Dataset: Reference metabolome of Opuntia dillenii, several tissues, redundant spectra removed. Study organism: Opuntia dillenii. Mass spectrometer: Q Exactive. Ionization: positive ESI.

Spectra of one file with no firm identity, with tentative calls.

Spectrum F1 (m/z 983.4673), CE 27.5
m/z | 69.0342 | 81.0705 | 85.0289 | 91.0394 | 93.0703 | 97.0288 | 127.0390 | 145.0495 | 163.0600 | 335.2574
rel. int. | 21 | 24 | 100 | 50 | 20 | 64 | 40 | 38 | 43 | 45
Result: Low-mass fragments fit 145.0495 C6H9O4+, 127.0390 C6H7O3+, 97.0288 C5H5O2+, 93.0703 C7H9+, 91.0394 C3H7O3+, 85.0289 C4H5O2+, 81.0705 C6H9+.

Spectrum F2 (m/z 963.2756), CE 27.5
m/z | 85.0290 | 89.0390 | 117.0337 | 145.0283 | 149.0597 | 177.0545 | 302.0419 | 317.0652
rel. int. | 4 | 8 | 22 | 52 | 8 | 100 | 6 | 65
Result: [M+H]+ of C44H50O24; a weak lead is COc1cc(C=CC(=O)OCC2OC(OC3C(Oc4c(-c5ccc(O)c(OC)c5)oc5cc(OC6OC(C)C(O)C(O)C6O)cc(O)c5c4=O)OC(CO)C(O)C3O)C(O)C(O)C2O)ccc1O or something close to it. Class: Flavonoids. (p = 0.52).
Peaks: m/z 85.0290 C4H5O2+; m/z 89.0390 C7H5+; m/z 117.0337 C8H5O+; m/z 145.0283 C9H5O2+; m/z 149.0597 C9H9O2+; m/z 177.0545 C10H9O3+; m/z 317.0652 C16H13O7+

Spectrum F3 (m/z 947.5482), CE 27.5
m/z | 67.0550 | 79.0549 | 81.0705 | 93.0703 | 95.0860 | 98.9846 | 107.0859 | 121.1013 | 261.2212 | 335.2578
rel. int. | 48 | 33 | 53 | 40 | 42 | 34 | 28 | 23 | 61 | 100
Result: Low-mass fragments fit 121.1013 C9H13+, 107.0859 C8H11+, 95.0860 C7H11+, 93.0703 C7H9+, 81.0705 C6H9+, 79.0549 C6H7+.

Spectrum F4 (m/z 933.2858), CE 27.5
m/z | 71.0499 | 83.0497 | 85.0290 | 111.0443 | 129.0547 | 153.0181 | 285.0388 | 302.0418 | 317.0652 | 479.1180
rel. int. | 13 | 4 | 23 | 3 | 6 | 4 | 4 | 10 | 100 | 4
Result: C40H53O25+; most likely C40H52O25 as [M+H]+. No structure assigned. (p = 0.95).
Peaks: m/z 71.0499 C4H7O+; m/z 83.0497 C5H7O+; m/z 85.0290 C4H5O2+; m/z 129.0547 C6H9O3+; m/z 302.0418 C15H10O7+•; m/z 317.0652 C16H13O7+
Ranked candidates for C40H52O25 [M+H]+: COc1cc(-c2oc3cc(OC4OC(CO)C(O)C(O)C4O)cc(O)c3c(=O)c2OC2OC(COC3OC(C)C(O)C(O)C3O)C(O)C(O)C2OC2OC(C)C(O)C(O)C2O)ccc1O (0.18); not listed (0.82)

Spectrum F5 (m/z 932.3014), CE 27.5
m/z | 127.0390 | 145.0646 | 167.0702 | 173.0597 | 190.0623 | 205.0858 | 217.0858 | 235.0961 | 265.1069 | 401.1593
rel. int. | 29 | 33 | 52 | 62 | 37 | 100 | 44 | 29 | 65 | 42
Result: Ion formula probably C40H54NO24+. (p = 0.55).
Peaks: m/z 127.0390 C6H7O3+; m/z 145.0646 C10H9O+; m/z 167.0702 C9H11O3+; m/z 173.0597 C11H9O2+; m/z 190.0623 C11H10O3+•; m/z 205.0858 C12H13O3+; m/z 217.0858 C13H13O3+; m/z 235.0961 C13H15O4+; m/z 265.1069 C14H17O5+; m/z 401.1593 C22H25O7+

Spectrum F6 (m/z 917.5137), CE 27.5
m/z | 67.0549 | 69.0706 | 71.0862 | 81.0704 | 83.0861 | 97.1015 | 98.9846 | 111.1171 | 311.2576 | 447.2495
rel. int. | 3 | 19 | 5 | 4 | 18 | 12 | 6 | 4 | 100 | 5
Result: Low-mass fragments fit 97.1015 C7H13+, 83.0861 C6H11+.

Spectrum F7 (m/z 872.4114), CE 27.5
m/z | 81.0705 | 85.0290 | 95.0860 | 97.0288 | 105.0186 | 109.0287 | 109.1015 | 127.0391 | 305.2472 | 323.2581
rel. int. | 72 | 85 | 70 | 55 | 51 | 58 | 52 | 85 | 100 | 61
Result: Low-mass fragments fit 127.0391 C6H7O3+, 109.1015 C8H13+, 109.0287 C6H5O2+, 105.0186 C3H5O4+, 97.0288 C5H5O2+, 95.0860 C7H11+, 85.0290 C4H5O2+, 81.0705 C6H9+.

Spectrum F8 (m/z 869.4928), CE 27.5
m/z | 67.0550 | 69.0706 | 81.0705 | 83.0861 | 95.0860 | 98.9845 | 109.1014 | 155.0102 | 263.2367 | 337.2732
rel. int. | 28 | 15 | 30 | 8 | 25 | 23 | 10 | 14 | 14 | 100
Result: Low-mass fragments fit 109.1014 C8H13+, 95.0860 C7H11+, 83.0861 C6H11+, 81.0705 C6H9+.

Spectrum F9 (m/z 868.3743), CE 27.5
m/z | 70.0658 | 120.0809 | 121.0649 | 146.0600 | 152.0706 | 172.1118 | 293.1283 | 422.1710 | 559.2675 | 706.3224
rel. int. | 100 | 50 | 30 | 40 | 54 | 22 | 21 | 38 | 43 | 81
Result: Precursor loses C6H10O5 to 706.3224. Low-mass fragments fit 172.1118 C12H14N+, 152.0706 C8H10NO2+, 121.0649 C8H9O+, 120.0809 C8H10N+.

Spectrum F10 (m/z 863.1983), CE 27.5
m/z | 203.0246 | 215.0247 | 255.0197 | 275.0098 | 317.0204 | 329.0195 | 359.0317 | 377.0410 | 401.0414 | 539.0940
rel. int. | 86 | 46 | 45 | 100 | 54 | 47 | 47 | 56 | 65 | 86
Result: Precursor loses C12H20O10 to 539.0940.

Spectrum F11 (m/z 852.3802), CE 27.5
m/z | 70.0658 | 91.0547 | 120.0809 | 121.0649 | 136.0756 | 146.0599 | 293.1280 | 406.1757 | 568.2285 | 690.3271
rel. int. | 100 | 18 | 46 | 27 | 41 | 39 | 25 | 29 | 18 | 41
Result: Precursor loses C6H10O5 to 690.3271. Low-mass fragments fit 146.0599 C9H8NO+, 136.0756 C8H10NO+, 121.0649 C8H9O+, 120.0809 C8H10N+, 91.0547 C7H7+.

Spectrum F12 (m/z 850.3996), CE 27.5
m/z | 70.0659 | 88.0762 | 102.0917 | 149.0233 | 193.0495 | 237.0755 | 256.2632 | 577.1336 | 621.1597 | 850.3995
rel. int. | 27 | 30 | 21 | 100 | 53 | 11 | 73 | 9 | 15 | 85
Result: Low-mass fragments fit 102.0917 C5H12NO+, 88.0762 C4H10NO+.

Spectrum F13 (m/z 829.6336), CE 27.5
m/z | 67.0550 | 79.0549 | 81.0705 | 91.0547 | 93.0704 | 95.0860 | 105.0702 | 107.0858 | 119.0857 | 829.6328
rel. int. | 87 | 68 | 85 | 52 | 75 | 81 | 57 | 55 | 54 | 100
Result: Low-mass fragments fit 119.0857 C9H11+, 107.0858 C8H11+, 105.0702 C8H9+, 95.0860 C7H11+, 93.0704 C7H9+, 91.0547 C7H7+.

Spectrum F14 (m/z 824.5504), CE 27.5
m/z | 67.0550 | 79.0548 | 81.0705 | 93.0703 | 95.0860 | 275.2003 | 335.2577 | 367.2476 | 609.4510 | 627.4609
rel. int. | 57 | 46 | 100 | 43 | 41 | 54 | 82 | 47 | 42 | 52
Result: Low-mass fragments fit 95.0860 C7H11+, 93.0703 C7H9+, 81.0705 C6H9+, 79.0548 C6H7+.

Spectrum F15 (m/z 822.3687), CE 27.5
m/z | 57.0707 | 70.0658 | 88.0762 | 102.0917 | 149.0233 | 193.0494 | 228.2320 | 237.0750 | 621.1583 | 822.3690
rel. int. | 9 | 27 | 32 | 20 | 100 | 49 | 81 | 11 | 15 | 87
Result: Low-mass fragments fit 102.0917 C5H12NO+, 88.0762 C4H10NO+.

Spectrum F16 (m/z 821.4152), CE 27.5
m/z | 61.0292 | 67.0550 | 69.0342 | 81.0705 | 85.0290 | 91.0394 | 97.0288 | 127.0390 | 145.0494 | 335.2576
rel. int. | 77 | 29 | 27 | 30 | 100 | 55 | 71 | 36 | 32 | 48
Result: Ion formula probably C39H65O18+. (p = 0.56).
Peaks: m/z 61.0292 C2H5O2+; m/z 67.0550 C5H7+; m/z 69.0342 C4H5O+; m/z 81.0705 C6H9+; m/z 85.0290 C4H5O2+; m/z 91.0394 C3H7O3+; m/z 97.0288 C5H5O2+; m/z 127.0390 C6H7O3+; m/z 145.0494 C6H9O4+; m/z 335.2576 C21H35O3+

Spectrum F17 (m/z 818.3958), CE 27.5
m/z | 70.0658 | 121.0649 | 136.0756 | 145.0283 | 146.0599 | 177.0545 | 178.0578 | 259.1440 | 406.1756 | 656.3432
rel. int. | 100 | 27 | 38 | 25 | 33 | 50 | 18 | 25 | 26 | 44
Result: Precursor loses C6H10O5 to 656.3432. Low-mass fragments fit 146.0599 C9H8NO+, 136.0756 C8H10NO+, 121.0649 C8H9O+.

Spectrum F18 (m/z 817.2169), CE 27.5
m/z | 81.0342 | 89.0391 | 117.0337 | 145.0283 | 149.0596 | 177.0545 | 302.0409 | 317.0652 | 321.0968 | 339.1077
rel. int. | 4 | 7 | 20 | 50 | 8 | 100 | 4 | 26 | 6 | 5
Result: [M+H]+ of C38H40O20; a weak lead is COc1cc(C=CC(=O)OCC2OC(OC3C(Oc4c(-c5ccc(O)c(OC)c5)oc5cc(O)cc(O)c5c4=O)OC(CO)C(O)C3O)C(O)C(O)C2O)ccc1O or something close to it. (p = 0.52).
Peaks: m/z 89.0391 C7H5+; m/z 117.0337 C8H5O+; m/z 145.0283 C9H5O2+; m/z 149.0596 C9H9O2+; m/z 177.0545 C10H9O3+; m/z 317.0652 C16H13O7+; m/z 321.0968 C16H17O7+; m/z 339.1077 C16H19O8+
Ranked candidates for C38H40O20 [M+H]+: COc1cc(C=CC(=O)OCC2OC(OC3C(Oc4c(-c5ccc(O)c(OC)c5)oc5cc(O)cc(O)c5c4=O)OC(CO)C(O)C3O)C(O)C(O)C2O)ccc1O (0.16); COc1cc(C=CC(=O)OCC2OC(Oc3c(-c4ccc(O)c(OC)c4)oc4cc(O)cc(O)c4c3=O)C(OC3OC(CO)C(O)C(O)C3O)C(O)C2O)ccc1O (in silico) (0.03); COc1cc(C=CC(=O)OCC2OC(Oc3c(-c4ccc(O)c(OC)c4)oc4cc(OC5OC(CO)C(O)C(O)C5O)cc(O)c4c3=O)C(O)C(O)C2O)ccc1O (in silico) (0.03); not listed (0.78)

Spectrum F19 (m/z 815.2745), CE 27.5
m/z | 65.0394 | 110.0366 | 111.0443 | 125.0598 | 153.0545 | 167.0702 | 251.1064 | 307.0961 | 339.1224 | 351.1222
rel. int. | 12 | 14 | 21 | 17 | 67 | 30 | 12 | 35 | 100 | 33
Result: Ion formula probably C40H47O18+. (p = 0.59).
Peaks: m/z 65.0394 C5H5+; m/z 110.0366 C6H6O2+•; m/z 111.0443 C6H7O2+; m/z 125.0598 C7H9O2+; m/z 153.0545 C8H9O3+; m/z 167.0702 C9H11O3+; m/z 251.1064 C17H15O2+; m/z 307.0961 C19H15O4+; m/z 339.1224 C20H19O5+; m/z 351.1222 C21H19O5+

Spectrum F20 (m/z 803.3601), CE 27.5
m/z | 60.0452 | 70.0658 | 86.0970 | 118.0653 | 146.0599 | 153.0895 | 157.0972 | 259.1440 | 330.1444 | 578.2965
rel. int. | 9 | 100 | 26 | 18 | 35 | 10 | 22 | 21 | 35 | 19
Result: Ion formula probably C41H51N6O11+. (p = 0.55).
Peaks: m/z 60.0452 C2H6NO+; m/z 70.0658 C4H8N+; m/z 86.0970 C5H12N+; m/z 118.0653 C8H8N+; m/z 146.0599 C9H8NO+; m/z 157.0972 C7H13N2O2+; m/z 259.1440 C15H19N2O2+; m/z 330.1444 C17H20N3O4+

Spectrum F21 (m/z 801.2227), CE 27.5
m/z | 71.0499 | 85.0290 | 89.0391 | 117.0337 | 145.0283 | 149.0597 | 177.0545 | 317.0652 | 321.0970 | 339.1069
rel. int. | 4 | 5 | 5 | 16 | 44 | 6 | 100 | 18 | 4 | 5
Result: [M+H]+ of C38H40O19; a weak lead is COc1cc(C=CC(=O)OCC2OC(Oc3c(-c4ccc(O)c(OC)c4)oc4cc(O)cc(O)c4c3=O)C(OC3OC(C)C(O)C(O)C3O)C(O)C2O)ccc1O or something close to it. (p = 0.52).
Peaks: m/z 71.0499 C4H7O+; m/z 85.0290 C4H5O2+; m/z 89.0391 C7H5+; m/z 117.0337 C8H5O+; m/z 145.0283 C9H5O2+; m/z 149.0597 C9H9O2+; m/z 177.0545 C10H9O3+; m/z 317.0652 C16H13O7+; m/z 321.0970 C16H17O7+; m/z 339.1069 C16H19O8+

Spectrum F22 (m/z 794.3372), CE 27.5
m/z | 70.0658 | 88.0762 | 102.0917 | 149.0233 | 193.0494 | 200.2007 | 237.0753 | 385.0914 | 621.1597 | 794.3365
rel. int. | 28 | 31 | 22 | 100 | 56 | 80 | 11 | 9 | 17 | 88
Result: Low-mass fragments fit 102.0917 C5H12NO+, 88.0762 C4H10NO+.

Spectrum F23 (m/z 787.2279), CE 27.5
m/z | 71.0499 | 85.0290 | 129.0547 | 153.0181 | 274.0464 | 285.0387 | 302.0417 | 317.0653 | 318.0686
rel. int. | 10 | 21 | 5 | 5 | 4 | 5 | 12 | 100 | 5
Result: [M+H]+ of C34H42O21; a weak lead is COc1cc(-c2oc3cc(OC4OC(COC5OC(C)C(O)C(O)C5O)C(O)C(O)C4O)cc(O)c3c(=O)c2OC2OC(CO)C(O)C(O)C2O)ccc1O or something close to it. (p = 0.52).
Peaks: m/z 71.0499 C4H7O+; m/z 85.0290 C4H5O2+; m/z 129.0547 C6H9O3+; m/z 153.0181 C7H5O4+; m/z 302.0417 C15H10O7+•; m/z 317.0653 C16H13O7+
Ranked candidates for C34H42O21 [M+H]+: COc1cc(-c2oc3cc(OC4OC(CO)C(O)C(O)C4O)cc(O)c3c(=O)c2OC2OC(COC3OC(C)C(O)C(O)C3O)C(O)C(O)C2O)ccc1O (0.12); COc1cc(-c2oc3cc(OC4OC(CO)C(O)C(O)C4O)cc(O)c3c(=O)c2OC2OC(CO)C(O)C(O)C2OC2OC(C)C(O)C(O)C2O)ccc1O (0.06); COc1cc(-c2oc3cc(OC4OC(COC5OC(C)C(O)C(O)C5O)C(O)C(O)C4O)cc(O)c3c(=O)c2OC2OC(CO)C(O)C(O)C2O)ccc1O (0.05); COc1ccc(-c2oc3cc(OC4OC(CO)C(O)C(O)C4O)cc(O)c3c(=O)c2OC2OC(COC3OC(C)C(O)C(O)C3O)C(O)C(O)C2O)cc1O (0.05); not listed (0.72)

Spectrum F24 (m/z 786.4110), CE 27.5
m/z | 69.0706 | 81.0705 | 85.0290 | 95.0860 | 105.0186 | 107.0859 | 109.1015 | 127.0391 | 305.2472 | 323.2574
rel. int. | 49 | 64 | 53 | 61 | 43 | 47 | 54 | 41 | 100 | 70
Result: Low-mass fragments fit 127.0391 C6H7O3+, 109.1015 C8H13+, 107.0859 C8H11+, 105.0186 C3H5O4+, 95.0860 C7H11+, 85.0290 C4H5O2+, 81.0705 C6H9+.

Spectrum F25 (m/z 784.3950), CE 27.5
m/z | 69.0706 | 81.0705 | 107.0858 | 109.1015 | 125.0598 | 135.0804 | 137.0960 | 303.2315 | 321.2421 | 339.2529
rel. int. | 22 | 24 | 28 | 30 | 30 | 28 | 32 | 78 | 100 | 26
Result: Low-mass fragments fit 137.0960 C9H13O+, 135.0804 C9H11O+, 125.0598 C7H9O2+, 109.1015 C8H13+, 107.0858 C8H11+, 81.0705 C6H9+.

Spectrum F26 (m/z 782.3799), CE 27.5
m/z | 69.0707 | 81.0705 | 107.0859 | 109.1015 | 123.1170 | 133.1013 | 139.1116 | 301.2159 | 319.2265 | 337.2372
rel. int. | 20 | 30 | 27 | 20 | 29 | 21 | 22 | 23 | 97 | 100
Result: Low-mass fragments fit 139.1116 C9H15O+, 133.1013 C10H13+, 123.1170 C9H15+, 109.1015 C8H13+, 107.0859 C8H11+, 81.0705 C6H9+.

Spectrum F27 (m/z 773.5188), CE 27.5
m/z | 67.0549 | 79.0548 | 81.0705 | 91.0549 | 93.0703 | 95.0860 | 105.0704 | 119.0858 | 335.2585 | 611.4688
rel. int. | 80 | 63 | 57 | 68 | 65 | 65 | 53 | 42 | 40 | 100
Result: Precursor loses C6H10O5 to 611.4688. Low-mass fragments fit 119.0858 C9H11+, 105.0704 C8H9+, 95.0860 C7H11+, 93.0703 C7H9+, 91.0549 C7H7+, 81.0705 C6H9+, 79.0548 C6H7+.

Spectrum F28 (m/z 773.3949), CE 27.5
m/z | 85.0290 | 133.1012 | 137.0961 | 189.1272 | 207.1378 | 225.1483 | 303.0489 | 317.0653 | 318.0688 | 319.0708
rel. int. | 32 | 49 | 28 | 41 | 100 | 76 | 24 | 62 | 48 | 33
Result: Low-mass fragments fit 137.0961 C9H13O+, 133.1012 C10H13+, 85.0290 C4H5O2+.

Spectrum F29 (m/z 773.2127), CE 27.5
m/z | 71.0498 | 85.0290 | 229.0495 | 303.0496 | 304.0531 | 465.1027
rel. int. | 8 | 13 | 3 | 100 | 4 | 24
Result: C33H41O21+; most likely C33H40O21 as [M+H]+. No structure assigned. (p = 0.98).
Peaks: m/z 71.0498 C4H7O+; m/z 85.0290 C4H5O2+; m/z 303.0496 C15H11O7+; m/z 465.1027 C21H21O12+
Ranked candidates for C33H40O21 [M+H]+: CC1OC(OC2C(Oc3c(-c4ccc(O)c(O)c4)oc4cc(OC5OC(CO)C(O)C(O)C5O)cc(O)c4c3=O)OC(CO)C(O)C2O)C(O)C(O)C1O (0.08); CC1OC(OCC2OC(Oc3c(-c4ccc(O)cc4)oc4cc(O)c(OC5OC(CO)C(O)C(O)C5O)c(O)c4c3=O)C(O)C(O)C2O)C(O)C(O)C1O (0.04); CC1OC(OCC2OC(Oc3cc(O)c4c(=O)c(OC5OC(CO)C(O)C(O)C5O)c(-c5ccc(O)c(O)c5)oc4c3)C(O)C(O)C2O)C(O)C(O)C1O (0.03); not listed (0.85)

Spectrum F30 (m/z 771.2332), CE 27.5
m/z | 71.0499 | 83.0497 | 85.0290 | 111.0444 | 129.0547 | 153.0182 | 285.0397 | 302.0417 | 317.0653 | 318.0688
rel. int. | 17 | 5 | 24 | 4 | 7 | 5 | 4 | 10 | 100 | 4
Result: [M+H]+ of C34H42O20; a weak lead is COc1cc(-c2oc3cc(OC4OC(COC5OC(C)C(O)C(O)C5O)C(O)C(O)C4O)cc(O)c3c(=O)c2OC2OC(C)C(O)C(O)C2O)ccc1O or something close to it. Class: Flavonoids. (p = 0.52).
Peaks: m/z 71.0499 C4H7O+; m/z 83.0497 C5H7O+; m/z 85.0290 C4H5O2+; m/z 129.0547 C6H9O3+; m/z 153.0182 C7H5O4+; m/z 317.0653 C16H13O7+

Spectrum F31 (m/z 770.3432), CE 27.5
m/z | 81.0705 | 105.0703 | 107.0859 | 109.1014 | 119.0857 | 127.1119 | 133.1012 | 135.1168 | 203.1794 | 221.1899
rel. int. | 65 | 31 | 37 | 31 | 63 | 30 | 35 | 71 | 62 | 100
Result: Low-mass fragments fit 135.1168 C10H15+, 133.1012 C10H13+, 127.1119 C8H15O+, 119.0857 C9H11+, 109.1014 C8H13+, 107.0859 C8H11+, 105.0703 C8H9+, 81.0705 C6H9+.

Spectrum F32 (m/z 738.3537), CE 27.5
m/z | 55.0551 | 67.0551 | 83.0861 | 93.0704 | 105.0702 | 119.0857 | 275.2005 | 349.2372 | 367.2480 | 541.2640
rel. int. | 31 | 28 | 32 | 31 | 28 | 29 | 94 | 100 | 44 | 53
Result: C33H56NO17+; most likely C33H52O17 as [M+NH4]+. No structure assigned. (p = 0.71).
Peaks: m/z 55.0551 C4H7+; m/z 67.0551 C5H7+; m/z 83.0861 C6H11+; m/z 93.0704 C7H9+; m/z 105.0702 C8H9+; m/z 119.0857 C9H11+; m/z 275.2005 C18H27O2+; m/z 349.2372 C21H33O4+; m/z 367.2480 C21H35O5+; m/z 541.2640 C27H41O11+

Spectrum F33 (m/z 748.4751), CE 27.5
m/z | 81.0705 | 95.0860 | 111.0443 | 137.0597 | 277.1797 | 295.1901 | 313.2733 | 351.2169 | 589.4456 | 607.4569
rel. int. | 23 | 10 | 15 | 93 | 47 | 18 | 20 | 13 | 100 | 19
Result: Ion formula probably C38H71NO11P+. (p = 0.52).
Peaks: m/z 81.0705 C6H9+; m/z 95.0860 C7H11+; m/z 111.0443 C6H7O2+; m/z 137.0597 C8H9O2+; m/z 277.1797 C17H25O3+; m/z 295.1901 C17H27O4+; m/z 313.2733 C19H37O3+; m/z 351.2169 C20H31O5+; m/z 589.4456 C36H61O6+; m/z 607.4569 C36H63O7+

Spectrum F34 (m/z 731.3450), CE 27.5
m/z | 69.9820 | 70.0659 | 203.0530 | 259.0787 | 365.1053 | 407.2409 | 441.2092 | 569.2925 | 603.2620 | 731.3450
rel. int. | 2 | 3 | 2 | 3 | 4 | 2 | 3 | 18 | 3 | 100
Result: Precursor loses C6H10O5 to 569.2925, C12H20O10 to 407.2409.
